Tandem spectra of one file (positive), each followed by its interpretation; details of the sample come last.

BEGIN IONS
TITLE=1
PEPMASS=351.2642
137.060 100 C8H9O2+
93.071 13 C7H9+
67.055 11 C5H7+
81.071 11 C6H9+
79.055 11 C6H7+
107.086 8 C8H11+
91.055 8 C7H7+
105.070 7 C8H9+
306.207 7 C18H28NO3+ (C2H7N lost)
95.086 6 C7H11+
119.086 6 C9H11+
259.206 6 C18H27O+ (C2H8N2O2 lost)
277.216 6 C18H29O2+ (C2H6N2O lost)
121.102 6 C9H13+
135.117 6 C10H15+
133.102 5 C10H13+
179.143 5 C12H19O+ (C8H16N2O2 lost)
69.071 5 C5H9+
71.086 5 C5H11+
182.154 5 C11H20NO+ (C9H15NO2 lost)
147.117 5 C11H15+
99.081 4 C6H11O+
END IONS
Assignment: Best ion formula, uncertain: C20H35N2O3+. (p = 0.63). CE 27.5.
Structure candidates for C20H31NO3 [M+NH4]+, most likely first: N-[(4-hydroxy-3-methoxyphenyl)methyl]dodec-9-enamide, CCC=CCCCCCCCC(=O)NCc1ccc(O)c(OC)c1 (0.13) | N-[(4-ethoxy-3-methoxyphenyl)methyl]-8-methylnon-6-enamide, CCOc1ccc(CNC(=O)CCCCC=CC(C)C)cc1OC (0.10) | other (0.77)

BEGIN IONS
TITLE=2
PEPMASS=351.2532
351.253 100 C21H35O4+ (precursor)
93.071 76 C7H9+
81.071 58 C6H9+
67.055 55 C5H7+
259.206 54 C18H27O+ (C3H8O3 lost)
79.055 52 C6H7+
95.086 47 C7H11+
91.055 43 C7H7+
107.086 42 C8H11+
105.070 41 C8H9+
121.101 37 C9H13+
119.086 36 C9H11+
147.117 34 C11H15+
133.101 32 C10H13+
57.034 30 C3H5O+
135.117 29 C10H15+
55.055 25 C4H7+
149.133 24 C11H17+
277.216 23 C18H29O2+ (C3H6O2 lost)
241.195 19 C18H25+ (C3H10O4 lost)
109.102 18 C8H13+
83.086 18 C6H11+
END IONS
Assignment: Tentatively the lipid MG 18:3;O (C21H36O5, [M+H-H2O]+). (p = 0.64). CE 27.5.

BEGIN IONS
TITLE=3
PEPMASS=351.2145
351.214 100 C18H32NaO5+ (precursor)
67.055 4 C5H7+
271.122 3
79.055 3 C6H7+
81.071 3 C6H9+
56.966 3
253.111 3
91.055 3 C7H7+
93.070 2 C7H9+
95.086 2 C7H11+
99.081 2 C6H11O+
107.086 2 C8H11+
71.086 2 C5H11+
83.086 2 C6H11+
97.065 2 C6H9O+
119.086 2 C9H11+
69.071 2 C5H9+
55.055 1 C4H7+
259.123 1
121.101 1 C9H13+
105.070 1 C8H9+
109.101 1 C8H13+
END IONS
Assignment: Best ion formula, uncertain: C18H32NaO5+. The call may need more than this one scan. (p = 0.53). CE 27.5.

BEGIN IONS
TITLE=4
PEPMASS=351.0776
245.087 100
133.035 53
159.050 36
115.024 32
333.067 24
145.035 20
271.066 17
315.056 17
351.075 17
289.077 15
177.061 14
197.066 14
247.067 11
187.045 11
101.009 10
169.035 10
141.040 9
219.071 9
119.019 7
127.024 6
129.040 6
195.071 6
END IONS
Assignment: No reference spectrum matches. Formula: undetermined. Losses from the precursor: H2O to 333.067, 2 H2O to 315.056. CE 27.5.

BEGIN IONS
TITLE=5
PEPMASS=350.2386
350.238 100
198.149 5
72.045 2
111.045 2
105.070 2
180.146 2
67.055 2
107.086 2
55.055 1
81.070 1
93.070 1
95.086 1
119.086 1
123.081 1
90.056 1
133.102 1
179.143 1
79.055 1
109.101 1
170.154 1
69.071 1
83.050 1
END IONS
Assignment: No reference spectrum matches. Formula: undetermined. Low-mass fragments fit 133.102 C10H13+, 123.081 C8H11O+, 119.086 C9H11+, 111.045 C6H7O2+, 109.101 C8H13+, 107.086 C8H11+, 105.070 C8H9+, 95.086 C7H11+, 93.070 C7H9+, 90.056 C3H8NO2+, 83.050 C5H7O+, 81.070 C6H9+, 72.045 C3H6NO+. CE 27.5.

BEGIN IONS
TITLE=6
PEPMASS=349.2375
229.075 100
275.201 98 C18H27O2+ (C3H6O2 lost)
56.966 80
213.080 56
349.236 55 C21H33O4+ (precursor)
247.086 50
231.091 50
93.071 37 C7H9+
81.071 36 C6H9+
243.091 32
67.055 32 C5H7+
105.070 32 C8H9+
79.055 30 C6H7+
199.064 25
91.055 25 C7H7+
95.086 22 C7H11+
107.086 22 C8H11+
331.158 19
131.086 19 C10H11+
119.086 18 C9H11+
69.071 18 C5H9+
217.075 17
END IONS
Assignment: Ion formula C21H33O4+; adduct and structure open. (p = 0.99). CE 27.5.

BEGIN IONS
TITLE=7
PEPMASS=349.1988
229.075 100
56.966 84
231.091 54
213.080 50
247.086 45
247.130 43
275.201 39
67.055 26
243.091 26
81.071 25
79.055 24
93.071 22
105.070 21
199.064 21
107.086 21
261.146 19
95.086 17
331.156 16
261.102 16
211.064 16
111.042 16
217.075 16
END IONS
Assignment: Best ion formula, uncertain: C18H30NaO5+. The call may need more than this one scan. CE 27.5.

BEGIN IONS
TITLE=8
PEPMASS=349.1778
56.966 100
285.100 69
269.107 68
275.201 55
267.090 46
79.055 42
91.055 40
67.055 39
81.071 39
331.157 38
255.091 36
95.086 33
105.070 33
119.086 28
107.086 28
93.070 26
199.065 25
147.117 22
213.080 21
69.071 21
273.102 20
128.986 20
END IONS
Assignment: Likely metal adduct ion. (p = 0.51). CE 27.5.

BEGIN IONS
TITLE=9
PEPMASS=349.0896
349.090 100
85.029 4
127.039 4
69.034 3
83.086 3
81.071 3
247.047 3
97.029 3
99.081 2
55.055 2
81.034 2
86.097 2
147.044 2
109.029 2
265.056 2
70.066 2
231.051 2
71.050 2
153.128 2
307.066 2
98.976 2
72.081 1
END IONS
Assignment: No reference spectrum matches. Formula: undetermined. Low-mass fragments fit 127.039 C6H7O3+, 109.029 C6H5O2+, 99.081 C6H11O+, 97.029 C5H5O2+, 86.097 C5H12N+, 85.029 C4H5O2+, 83.086 C6H11+, 81.034 C5H5O+, 72.081 C4H10N+, 71.050 C4H7O+, 70.066 C4H8N+. CE 27.5.

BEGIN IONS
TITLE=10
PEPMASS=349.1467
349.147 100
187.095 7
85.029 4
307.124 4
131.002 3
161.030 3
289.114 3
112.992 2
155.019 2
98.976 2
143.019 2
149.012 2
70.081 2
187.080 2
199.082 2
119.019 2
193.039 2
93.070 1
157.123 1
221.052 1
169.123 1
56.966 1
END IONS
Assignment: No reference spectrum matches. Formula: undetermined. Losses from the precursor: C6H10O5 to 187.095. Low-mass fragments fit 169.123 C10H17O2+, 157.123 C9H17O2+, 93.070 C7H9+, 85.029 C4H5O2+. CE 27.5.

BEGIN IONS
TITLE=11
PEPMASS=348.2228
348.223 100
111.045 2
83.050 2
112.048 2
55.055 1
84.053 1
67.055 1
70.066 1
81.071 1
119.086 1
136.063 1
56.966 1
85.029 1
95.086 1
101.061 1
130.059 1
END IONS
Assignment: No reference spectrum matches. Formula: undetermined. Low-mass fragments fit 136.063 C5H6N5+, 119.086 C9H11+, 111.045 C6H7O2+, 95.086 C7H11+, 85.029 C4H5O2+, 83.050 C5H7O+, 81.071 C6H9+. CE 27.5.

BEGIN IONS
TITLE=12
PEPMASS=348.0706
136.062 100 C5H6N5+ protonated adenine
348.071 9 C10H15N5O7P+ (precursor)
85.029 7 C4H5O2+
86.097 7 C5H12N+
97.029 4
106.050 2
164.995 2
69.034 2
84.045 2
215.139 2
END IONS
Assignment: [M+H]+ of C10H14N5O7P, probably adenosine 5'-monophosphate, Nc1ncnc2c1ncn2C1OC(COP(=O)(O)O)C(O)C1O. (p = 0.77). CE 27.5.
Structure candidates for C10H14N5O7P [M+H]+, most likely first: adenosine 5'-monophosphate, Nc1ncnc2c1ncn2C1OC(COP(=O)(O)O)C(O)C1O (0.77) | 2'-Adenylic acid, Nc1ncnc2c1ncn2C1OC(CO)C(O)C1OP(=O)(O)O (0.05) | 3'-AMP, Nc1ncnc2c1ncn2C1OC(CO)C(OP(=O)(O)O)C1O (0.04) | 7-(5-O-phosphono-ribofuranosyl)-7H-purin-2-amine, N=c1nc2ncn(C3OC(COP(=O)(O)O)C(O)C3O)c2c[nH]1 (0.03) | other (0.11)

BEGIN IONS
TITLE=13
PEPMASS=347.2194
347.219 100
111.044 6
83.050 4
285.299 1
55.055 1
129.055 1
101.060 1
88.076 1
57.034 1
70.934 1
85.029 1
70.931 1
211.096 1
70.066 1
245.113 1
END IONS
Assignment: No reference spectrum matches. Formula: undetermined. Low-mass fragments fit 129.055 C6H9O3+, 111.044 C6H7O2+, 101.060 C5H9O2+, 88.076 C4H10NO+, 85.029 C4H5O2+, 83.050 C5H7O+. CE 27.5.

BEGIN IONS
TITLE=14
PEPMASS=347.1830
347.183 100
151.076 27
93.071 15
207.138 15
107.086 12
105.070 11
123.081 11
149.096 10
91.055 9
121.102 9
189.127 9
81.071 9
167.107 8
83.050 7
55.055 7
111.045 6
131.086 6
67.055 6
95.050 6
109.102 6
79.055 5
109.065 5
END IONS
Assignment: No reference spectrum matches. Candidate ion formulas, none certain: C18H28NaO5+ (92% of fragment height). Low-mass fragments fit 149.096 C10H13O+, 131.086 C10H11+, 123.081 C8H11O+, 121.102 C9H13+, 111.045 C6H7O2+, 109.102 C8H13+, 109.065 C7H9O+, 107.086 C8H11+, 105.070 C8H9+, 95.050 C6H7O+, 93.071 C7H9+, 91.055 C7H7+, 83.050 C5H7O+, 81.071 C6H9+, 79.055 C6H7+. CE 27.5.

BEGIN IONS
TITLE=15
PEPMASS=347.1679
347.168 100 C14H28NaO8+ (precursor)
185.115 2 C8H18NaO3+ (C6H10O5 lost)
98.976 1
70.079 1
91.055 1 C7H7+
109.102 1 C8H13+
329.113 1
END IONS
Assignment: Best ion formula, uncertain: C14H28NaO8+. (p = 0.74). CE 27.5.
Structure candidates for C14H28O8 [M+Na]+, most likely first: CC(O)C(CCOC1OC(CO)C(O)C(O)C1O)C(C)(C)O (0.07) | CCCCCOCC(O)COC1OC(CO)C(O)C(O)C1O (0.03) | CCCCOCCOCCOC1OC(CO)C(O)C(O)C1O (0.03) | other (0.87)

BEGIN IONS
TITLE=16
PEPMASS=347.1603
329.113 100
315.134 79 C17H19N2O4+ (CH4O lost)
311.102 56
213.102 37 C13H13N2O+ (C5H10O4 lost)
259.108 32 C14H15N2O3+ (C4H8O2 lost)
193.122 32 C12H17O2+ (C6H6N2O3 lost)
85.065 29 C5H9O+
283.108 29 C16H15N2O3+ (C2H8O2 lost)
347.161 25 C18H23N2O5+ (precursor)
269.129 25 C16H17N2O2+ (C2H6O3 lost)
81.034 24 C5H5O+
241.097 24 C14H13N2O2+ (C4H10O3 lost)
199.087 20 C12H11N2O+ (C6H12O4 lost)
146.060 16 C9H8NO+
57.034 15 C3H5O+
169.076 15 C11H9N2+ (C7H14O5 lost)
212.094 15
227.081 14
155.010 14
255.113 13 C15H15N2O2+ (C3H8O3 lost)
244.084 13 C13H12N2O3+•
269.093 13 C15H13N2O3+ (C3H10O2 lost)
END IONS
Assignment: Best ion formula, uncertain: C18H23N2O5+. (p = 0.59). CE 27.5.

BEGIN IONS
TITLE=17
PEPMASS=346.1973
187.108 100 C8H15N2O3+ (C7H13NO3 lost)
72.082 72 C4H10N+
86.097 50 C5H12N+
201.123 43 C9H17N2O3+ (C6H11NO3 lost)
215.103 32 C9H15N2O4+ (C6H13NO2 lost)
60.045 30 C2H6NO+
142.086 25 C7H12NO2+
127.087 19 C6H11N2O+
88.040 12 C3H6NO2+
55.055 10 C4H7+
229.118 10
98.976 9
132.102 8 C6H14NO2+
95.086 8 C7H11+
328.248 7
141.102 7 C7H13N2O+
67.055 6 C5H7+
138.091 6 C8H12NO+
169.097 5 C8H13N2O2+ (C7H15NO4 lost)
156.102 5 C8H14NO2+ (C7H14N2O4 lost)
81.070 5 C6H9+
93.071 5 C7H9+
END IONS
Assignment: [M+H]+ of C15H27N3O6; a weak lead is Asp-Val-Leu, CC(C)CC(NC(=O)C(NC(=O)C(N)CC(=O)O)C(C)C)C(=O)O or something close to it. Likely class: Polypeptides. (p = 0.50). CE 27.5.
Structure candidates for C15H27N3O6 [M+H]+, most likely first: Asp-Val-Leu, CC(C)CC(NC(=O)C(NC(=O)C(N)CC(=O)O)C(C)C)C(=O)O (0.29) | Asp-Val-Ile, CCC(C)C(NC(=O)C(NC(=O)C(N)CC(=O)O)C(C)C)C(=O)O (0.12) | other (0.59)

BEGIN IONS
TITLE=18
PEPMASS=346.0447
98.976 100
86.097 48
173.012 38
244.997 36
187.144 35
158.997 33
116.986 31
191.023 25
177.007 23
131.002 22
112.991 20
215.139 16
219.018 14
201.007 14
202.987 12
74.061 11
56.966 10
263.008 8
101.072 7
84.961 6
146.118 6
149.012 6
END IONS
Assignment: Probably not a sample metabolite as such: calcium adduct ion, CaC11H16NO9+. (p = 0.60). CE 27.5.

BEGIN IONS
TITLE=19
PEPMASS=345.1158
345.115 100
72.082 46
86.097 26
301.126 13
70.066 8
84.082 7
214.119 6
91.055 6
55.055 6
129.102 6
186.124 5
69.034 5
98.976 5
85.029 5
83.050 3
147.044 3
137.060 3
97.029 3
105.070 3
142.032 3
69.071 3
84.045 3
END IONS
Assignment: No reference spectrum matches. Formula: undetermined. Losses from the precursor: CO2 to 301.126. Low-mass fragments fit 129.102 C6H13N2O+, 105.070 C8H9+, 97.029 C5H5O2+, 91.055 C7H7+, 86.097 C5H12N+, 84.082 C5H10N+, 84.045 C4H6NO+, 83.050 C5H7O+, 69.071 C5H9+. CE 27.5.

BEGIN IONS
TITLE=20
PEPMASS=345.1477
142.032 100 C6H8NOS+
170.027 34 C7H8NO2S+ (C8H17NO3 lost)
162.022 22 C5H8NO3S+ (C10H17NO2 lost)
245.060 21 C9H13N2O4S+ (C6H12O lost)
55.055 19 C4H7+
80.050 14 C5H6N+
83.086 13 C6H11+
137.024 12 C7H5O3+
114.038 12 C5H8NS+
159.084 12 C8H15OS+ (C7H10N2O4 lost)
69.034 12 C4H5O+
116.017 12 C4H6NOS+
299.055 9
316.057 8
262.111 7 C11H20NO4S+ (C4H5NO lost)
302.041 7
144.011 6 C5H6NO2S+
199.054 6 C8H11N2O2S+ (C7H14O3 lost)
315.050 6
58.996 5 C2H3S+
98.976 5
85.029 4 C4H5O2+
END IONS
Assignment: Best ion formula, uncertain: C15H25N2O5S+. (p = 0.73). CE 27.5.

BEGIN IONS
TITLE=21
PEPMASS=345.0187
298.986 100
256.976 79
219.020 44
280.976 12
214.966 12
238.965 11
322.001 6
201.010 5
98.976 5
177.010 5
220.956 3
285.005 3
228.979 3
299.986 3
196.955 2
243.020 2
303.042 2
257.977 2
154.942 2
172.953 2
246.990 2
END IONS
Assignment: Likely inorganic or metal-containing ion. (p = 0.80). CE 27.5.

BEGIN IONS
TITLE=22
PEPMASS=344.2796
203.128 100 C10H19O4+ (C9H19N lost)
97.102 71 C7H13+
125.096 67 C8H13O+
277.216 62 C18H29O2+ (CH9NO2 lost)
99.081 49 C6H11O+
71.086 49 C5H11+
55.055 45 C4H7+
107.086 38 C8H11+
309.242 38 C19H33O3+ (H2O + NH3 lost)
83.086 33 C6H11+
67.055 25 C5H7+
81.071 21 C6H9+
79.055 20 C6H7+
291.232 19 C19H31O2+ (2 H2O + NH3 lost)
93.070 17 C7H9+
151.112 17 C10H15O+ (C9H23NO3 lost)
153.091 13 C9H13O2+ (C10H25NO2 lost)
69.071 11 C5H9+
135.080 11 C9H11O+
109.102 10 C8H13+
259.206 9 C18H27O+ (CH11NO3 lost)
163.112 9 C11H15O+ (C8H23NO3 lost)
END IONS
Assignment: Ion C19H38NO4+, likely [M+NH4]+ of C19H34O4; structure open. Likely class: Fatty Acyls. (p = 0.90). CE 27.5.

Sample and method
Organism listed for the study: Calystegia hederacea
MS platform: Q Exactive
Data set: Reference metabolome of Calystegia hederacea, several tissues, redundant spectra removed
